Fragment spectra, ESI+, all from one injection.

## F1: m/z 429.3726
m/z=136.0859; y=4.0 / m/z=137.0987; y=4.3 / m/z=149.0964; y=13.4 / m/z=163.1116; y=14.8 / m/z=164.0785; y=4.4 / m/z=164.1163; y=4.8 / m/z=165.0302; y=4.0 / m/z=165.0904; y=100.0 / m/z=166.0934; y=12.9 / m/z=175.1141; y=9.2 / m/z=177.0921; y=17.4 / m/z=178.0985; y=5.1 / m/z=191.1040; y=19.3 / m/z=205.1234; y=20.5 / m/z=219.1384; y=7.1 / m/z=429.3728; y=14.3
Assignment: The ion is C29H49O2+. Class: Prenol lipids. A better scan would help confirm this. It comes off at 792 s.
Peak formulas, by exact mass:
- 429.3728 C29H49O2+ precursor
- 219.1384 C14H19O2+
- 165.0904 C10H13O2+
- 163.1116 C11H15O+
- 149.0964 C10H13O+
Ranked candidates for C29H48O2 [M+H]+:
- C=C(C)CCCC(C)CCCC(C)CCCC1(C)CCc2c(C)c(O)c(C)c(C)c2O1: 0.30
- C=C(C)C(CCC(C)CCCC(C)C)CCC1(C)CCc2c(C)c(O)c(C)c(C)c2O1: 0.03
- none of these: 0.67

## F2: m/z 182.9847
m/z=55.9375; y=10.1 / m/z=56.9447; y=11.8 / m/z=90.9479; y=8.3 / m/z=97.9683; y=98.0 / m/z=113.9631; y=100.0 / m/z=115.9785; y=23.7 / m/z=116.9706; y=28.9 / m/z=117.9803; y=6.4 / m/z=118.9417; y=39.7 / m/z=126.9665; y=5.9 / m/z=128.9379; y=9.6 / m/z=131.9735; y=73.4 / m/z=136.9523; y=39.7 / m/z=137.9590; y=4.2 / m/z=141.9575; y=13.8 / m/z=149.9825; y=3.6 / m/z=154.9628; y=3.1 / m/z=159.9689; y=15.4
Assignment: Reads as inorganic or metal-containing ion. It comes off at 801 s.

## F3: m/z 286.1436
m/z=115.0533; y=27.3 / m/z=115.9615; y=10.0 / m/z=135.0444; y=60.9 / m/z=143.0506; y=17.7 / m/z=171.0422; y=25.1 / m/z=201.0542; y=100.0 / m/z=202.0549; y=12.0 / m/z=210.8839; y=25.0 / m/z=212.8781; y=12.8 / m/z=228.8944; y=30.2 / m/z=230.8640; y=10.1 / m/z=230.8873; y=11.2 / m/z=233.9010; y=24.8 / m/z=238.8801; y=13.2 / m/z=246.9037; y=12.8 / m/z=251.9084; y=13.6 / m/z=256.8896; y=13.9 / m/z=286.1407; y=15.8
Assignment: The ion is C17H20NO3+. It comes off at 694 s.

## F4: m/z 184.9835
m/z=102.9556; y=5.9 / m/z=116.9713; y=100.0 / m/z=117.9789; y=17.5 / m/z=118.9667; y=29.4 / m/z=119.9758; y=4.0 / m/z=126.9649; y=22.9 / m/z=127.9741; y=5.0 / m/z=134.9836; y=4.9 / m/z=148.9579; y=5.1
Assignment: Reads as inorganic or metal-containing ion. It comes off at 737 s.

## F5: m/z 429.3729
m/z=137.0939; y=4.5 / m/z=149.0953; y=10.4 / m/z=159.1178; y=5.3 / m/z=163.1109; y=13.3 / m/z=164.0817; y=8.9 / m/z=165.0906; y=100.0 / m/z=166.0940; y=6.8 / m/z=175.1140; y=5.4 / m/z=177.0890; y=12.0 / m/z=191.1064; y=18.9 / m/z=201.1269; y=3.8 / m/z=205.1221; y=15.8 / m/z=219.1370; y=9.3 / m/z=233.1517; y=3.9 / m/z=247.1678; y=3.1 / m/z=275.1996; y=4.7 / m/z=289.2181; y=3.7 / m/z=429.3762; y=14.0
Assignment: Likely formula C29H48O2 ([M+H]+, ion C29H49O2+). Class: Prenol lipids. It comes off at 652 s.
Peak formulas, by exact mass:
- 429.3762 C29H49O2+ precursor
- 275.1996 C18H27O2+
- 219.1370 C14H19O2+
- 205.1221 C13H17O2+
- 191.1064 C12H15O2+
- 165.0906 C10H13O2+
- 163.1109 C11H15O+
- 149.0953 C10H13O+
Ranked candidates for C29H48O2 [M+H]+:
- C=C(C)CCCC(C)CCCC(C)CCCC1(C)CCc2c(C)c(O)c(C)c(C)c2O1: 0.30
- C=C(C)C(CCC(C)CCCC(C)C)CCC1(C)CCc2c(C)c(O)c(C)c(C)c2O1: 0.03
- none of these: 0.67

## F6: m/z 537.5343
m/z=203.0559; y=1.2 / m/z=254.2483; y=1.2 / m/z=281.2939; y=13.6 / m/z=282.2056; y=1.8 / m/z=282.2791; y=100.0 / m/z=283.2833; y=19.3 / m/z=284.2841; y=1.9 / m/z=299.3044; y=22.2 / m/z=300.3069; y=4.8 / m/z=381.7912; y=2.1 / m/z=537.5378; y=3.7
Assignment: [M+H]+ of C34H68N2O2; a weak lead is N-[2-(hexadecanoylamino)ethyl]hexadecanamide, CCCCCCCCCCCCCCCC(=O)NCCNC(=O)CCCCCCCCCCCCCCC or something close to it. Class: Fatty Acyls. It comes off at 716 s.
Peak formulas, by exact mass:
- 537.5378 C34H69N2O2+ precursor
- 299.3044 C18H39N2O+
- 282.2791 C18H36NO+
- 281.2939 C18H37N2+
Ranked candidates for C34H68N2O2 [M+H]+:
- N-[2-(hexadecanoylamino)ethyl]hexadecanamide, CCCCCCCCCCCCCCCC(=O)NCCNC(=O)CCCCCCCCCCCCCCC: 0.68
- none of these: 0.32

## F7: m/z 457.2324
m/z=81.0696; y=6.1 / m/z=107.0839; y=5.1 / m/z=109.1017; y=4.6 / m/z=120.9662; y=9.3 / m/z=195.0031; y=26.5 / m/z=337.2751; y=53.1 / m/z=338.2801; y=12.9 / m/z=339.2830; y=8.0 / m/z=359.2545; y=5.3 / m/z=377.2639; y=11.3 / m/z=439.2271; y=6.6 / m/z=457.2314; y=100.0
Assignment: The ion is C21H39NaO7P+. It comes off at 429 s.

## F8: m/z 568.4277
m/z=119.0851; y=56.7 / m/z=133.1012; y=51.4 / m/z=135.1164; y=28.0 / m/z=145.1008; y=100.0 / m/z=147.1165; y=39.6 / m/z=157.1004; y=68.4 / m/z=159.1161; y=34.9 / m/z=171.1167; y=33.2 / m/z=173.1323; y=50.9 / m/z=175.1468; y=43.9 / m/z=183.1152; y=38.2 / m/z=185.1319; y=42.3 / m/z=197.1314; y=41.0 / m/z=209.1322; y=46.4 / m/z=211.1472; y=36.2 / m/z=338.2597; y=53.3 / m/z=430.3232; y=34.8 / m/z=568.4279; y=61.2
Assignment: By mass alone: 173.1323 C13H17+, 171.1167 C13H15+, 159.1161 C12H15+, 157.1004 C12H13+, 147.1165 C11H15+, 145.1008 C11H13+, 135.1164 C10H15+, 133.1012 C10H13+, 119.0851 C9H11+. It comes off at 578 s.

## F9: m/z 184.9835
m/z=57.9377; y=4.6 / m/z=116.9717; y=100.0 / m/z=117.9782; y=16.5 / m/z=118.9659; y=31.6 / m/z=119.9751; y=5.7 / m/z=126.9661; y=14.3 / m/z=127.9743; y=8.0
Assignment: Reads as inorganic or metal-containing ion. It comes off at 704 s.

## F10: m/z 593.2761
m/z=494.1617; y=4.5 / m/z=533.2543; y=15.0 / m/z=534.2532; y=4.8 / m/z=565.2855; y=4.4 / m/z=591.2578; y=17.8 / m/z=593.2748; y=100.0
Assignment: Tentative composition C35H37N4O5+. It comes off at 557 s.

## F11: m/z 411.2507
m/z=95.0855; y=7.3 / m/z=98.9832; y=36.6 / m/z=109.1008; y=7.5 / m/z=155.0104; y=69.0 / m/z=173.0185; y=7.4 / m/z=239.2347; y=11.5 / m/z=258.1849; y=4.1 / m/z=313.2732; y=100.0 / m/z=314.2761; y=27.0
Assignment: Likely the lipid LPA 16:0 (C19H39O7P, [M+H]+). It comes off at 442 s.
Peak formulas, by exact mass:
- 313.2732 C19H37O3+
- 155.0104 C3H8O5P+
- 109.1008 C8H13+
- 98.9832 H4O4P+
- 95.0855 C7H11+

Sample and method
Source given for the study: food metagenome
MS platform: maXis
Material: Tea_leaf_unsweetened
Method: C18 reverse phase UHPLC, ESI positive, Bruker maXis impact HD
Food category: food_source_plant
Extract: ethanol-water (19:1)
Setting: solid material, frozen
Study: GFOP - Food - Beverage - Data set 1
Tags: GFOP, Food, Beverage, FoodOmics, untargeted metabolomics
